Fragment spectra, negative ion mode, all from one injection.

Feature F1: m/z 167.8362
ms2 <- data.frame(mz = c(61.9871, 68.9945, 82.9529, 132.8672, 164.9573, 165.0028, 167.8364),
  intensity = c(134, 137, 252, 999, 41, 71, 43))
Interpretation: Reads as inorganic or metal-containing ion. RT 627 s. CE 30.

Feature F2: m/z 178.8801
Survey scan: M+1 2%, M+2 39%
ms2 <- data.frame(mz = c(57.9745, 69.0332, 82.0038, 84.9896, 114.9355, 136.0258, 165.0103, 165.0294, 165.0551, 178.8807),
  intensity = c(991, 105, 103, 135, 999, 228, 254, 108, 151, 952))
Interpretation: Reads as inorganic or metal-containing ion. RT 627 s. CE 30.

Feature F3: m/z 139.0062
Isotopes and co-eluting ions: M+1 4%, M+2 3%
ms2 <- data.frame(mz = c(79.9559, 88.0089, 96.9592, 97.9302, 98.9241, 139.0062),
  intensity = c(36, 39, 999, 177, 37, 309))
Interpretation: Ion C3H7O4S-, likely [M-H]- of C3H8O4S; structure open. RT 627 s. CE 30.

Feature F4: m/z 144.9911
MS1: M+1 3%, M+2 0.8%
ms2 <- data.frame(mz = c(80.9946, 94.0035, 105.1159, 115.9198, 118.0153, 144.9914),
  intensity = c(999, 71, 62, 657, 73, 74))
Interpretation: Tentative composition C3HF4O2-. RT 628 s. CE 30.

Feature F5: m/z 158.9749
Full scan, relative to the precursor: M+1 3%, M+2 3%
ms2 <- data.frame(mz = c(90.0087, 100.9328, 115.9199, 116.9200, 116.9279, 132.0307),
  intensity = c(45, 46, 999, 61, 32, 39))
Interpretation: Reads as inorganic or metal-containing ion. RT 628 s. CE 30.

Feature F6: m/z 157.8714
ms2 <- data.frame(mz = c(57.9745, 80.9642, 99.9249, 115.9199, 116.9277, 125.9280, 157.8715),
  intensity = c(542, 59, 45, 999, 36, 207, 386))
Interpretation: Reads as inorganic or metal-containing ion. RT 629 s. CE 30.

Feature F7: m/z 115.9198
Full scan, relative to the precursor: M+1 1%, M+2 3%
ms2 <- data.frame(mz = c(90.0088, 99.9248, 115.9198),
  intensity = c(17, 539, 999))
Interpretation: Reads as inorganic or metal-containing ion. RT 630 s. CE 30.

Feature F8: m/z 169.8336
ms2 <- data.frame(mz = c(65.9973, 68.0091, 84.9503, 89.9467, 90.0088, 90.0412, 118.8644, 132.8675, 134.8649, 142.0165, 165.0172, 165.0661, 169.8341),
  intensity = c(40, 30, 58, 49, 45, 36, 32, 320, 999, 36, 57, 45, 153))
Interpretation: Reads as inorganic or metal-containing ion. RT 631 s. CE 30.

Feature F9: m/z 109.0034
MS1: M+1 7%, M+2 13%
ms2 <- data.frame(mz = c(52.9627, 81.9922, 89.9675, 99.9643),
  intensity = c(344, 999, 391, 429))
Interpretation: Reads as inorganic or metal-containing ion. RT 631 s. CE 30.

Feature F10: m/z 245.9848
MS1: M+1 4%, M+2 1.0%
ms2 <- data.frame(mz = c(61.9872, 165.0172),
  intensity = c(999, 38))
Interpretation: Reads as inorganic or metal-containing ion. RT 632 s. CE 30.

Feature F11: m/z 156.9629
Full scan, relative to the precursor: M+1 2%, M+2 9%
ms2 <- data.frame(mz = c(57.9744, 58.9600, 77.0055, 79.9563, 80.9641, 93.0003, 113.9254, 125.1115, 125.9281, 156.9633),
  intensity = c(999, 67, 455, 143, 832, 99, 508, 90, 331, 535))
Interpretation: Reads as inorganic or metal-containing ion. RT 633 s. CE 30.

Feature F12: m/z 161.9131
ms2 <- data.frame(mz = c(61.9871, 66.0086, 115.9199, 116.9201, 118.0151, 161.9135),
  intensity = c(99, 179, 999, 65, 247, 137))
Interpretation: Reads as inorganic or metal-containing ion. RT 634 s. CE 30.

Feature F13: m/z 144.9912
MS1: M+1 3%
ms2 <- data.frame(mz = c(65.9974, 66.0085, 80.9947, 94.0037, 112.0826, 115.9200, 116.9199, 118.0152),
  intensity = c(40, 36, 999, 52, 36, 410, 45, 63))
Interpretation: Tentative composition C3HF4O2-. This scan alone may not settle the call. RT 635 s. CE 30.

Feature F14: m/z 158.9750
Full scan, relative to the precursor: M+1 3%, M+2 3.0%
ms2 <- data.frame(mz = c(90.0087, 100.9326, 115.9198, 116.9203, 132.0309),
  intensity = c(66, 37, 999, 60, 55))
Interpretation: Reads as inorganic or metal-containing ion. RT 635 s. CE 30.

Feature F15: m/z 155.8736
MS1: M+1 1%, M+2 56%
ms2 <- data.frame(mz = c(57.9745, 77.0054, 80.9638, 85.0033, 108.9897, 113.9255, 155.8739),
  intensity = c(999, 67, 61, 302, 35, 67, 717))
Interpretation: Reads as inorganic or metal-containing ion. This scan alone may not settle the call. RT 635 s. CE 30.

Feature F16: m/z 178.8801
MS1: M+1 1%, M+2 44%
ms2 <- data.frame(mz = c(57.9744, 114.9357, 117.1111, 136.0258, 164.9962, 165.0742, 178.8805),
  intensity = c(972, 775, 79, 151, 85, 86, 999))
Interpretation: Reads as inorganic or metal-containing ion. RT 635 s. CE 30.

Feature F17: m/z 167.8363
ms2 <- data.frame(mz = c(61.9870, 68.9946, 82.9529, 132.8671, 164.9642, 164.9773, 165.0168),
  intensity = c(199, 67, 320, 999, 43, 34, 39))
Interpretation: Reads as inorganic or metal-containing ion. RT 635 s. CE 30.

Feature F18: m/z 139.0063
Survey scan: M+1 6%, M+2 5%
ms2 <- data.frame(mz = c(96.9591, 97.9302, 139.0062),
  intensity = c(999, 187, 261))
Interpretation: Reads as inorganic or metal-containing ion. RT 635 s. CE 30.

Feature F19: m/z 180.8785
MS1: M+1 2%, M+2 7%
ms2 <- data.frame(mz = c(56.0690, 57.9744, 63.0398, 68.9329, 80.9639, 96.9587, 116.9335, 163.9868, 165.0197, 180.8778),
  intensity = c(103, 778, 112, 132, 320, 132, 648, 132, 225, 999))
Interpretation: Reads as inorganic or metal-containing ion. RT 636 s. CE 30.

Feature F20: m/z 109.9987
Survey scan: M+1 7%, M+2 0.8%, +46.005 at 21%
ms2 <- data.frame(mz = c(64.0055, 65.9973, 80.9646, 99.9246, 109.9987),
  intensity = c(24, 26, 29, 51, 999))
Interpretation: Reads as inorganic or metal-containing ion. This scan alone may not settle the call. RT 636 s. CE 30.

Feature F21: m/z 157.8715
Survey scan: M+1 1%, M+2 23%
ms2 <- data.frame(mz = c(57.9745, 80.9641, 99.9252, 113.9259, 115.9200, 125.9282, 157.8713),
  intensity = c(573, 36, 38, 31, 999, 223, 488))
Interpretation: Reads as inorganic or metal-containing ion. RT 637 s. CE 30.

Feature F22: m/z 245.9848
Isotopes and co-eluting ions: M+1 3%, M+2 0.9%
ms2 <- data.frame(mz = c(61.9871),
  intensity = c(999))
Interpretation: Reads as inorganic or metal-containing ion. This scan alone may not settle the call. RT 639 s. CE 30.

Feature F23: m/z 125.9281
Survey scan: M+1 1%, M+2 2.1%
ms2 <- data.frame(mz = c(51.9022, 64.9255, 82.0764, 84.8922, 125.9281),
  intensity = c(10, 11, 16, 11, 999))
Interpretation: Reads as inorganic or metal-containing ion. RT 639 s. CE 30.

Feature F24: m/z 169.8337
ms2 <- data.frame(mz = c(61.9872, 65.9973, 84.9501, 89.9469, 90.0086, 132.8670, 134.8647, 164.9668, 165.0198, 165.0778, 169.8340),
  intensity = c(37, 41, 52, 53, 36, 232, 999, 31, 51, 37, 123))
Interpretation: Reads as inorganic or metal-containing ion. RT 639 s. CE 30.

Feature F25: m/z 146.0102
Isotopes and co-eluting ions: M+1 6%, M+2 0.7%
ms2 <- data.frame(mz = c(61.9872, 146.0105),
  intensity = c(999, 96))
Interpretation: Tentative composition C4H4NO5-. This scan alone may not settle the call. RT 640 s. CE 30.

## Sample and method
Sample origin: Homo sapiens
Acquired on: Thermo Q Exactive Orbitrap
Method: negative mode, reversed phase
Time: 24 h
Strain: T24 bladder cancer cell line
Material: cultured cells
This injection: treatment: Hypoxia plus glucose restriction; sample source: T24 cells
Dataset: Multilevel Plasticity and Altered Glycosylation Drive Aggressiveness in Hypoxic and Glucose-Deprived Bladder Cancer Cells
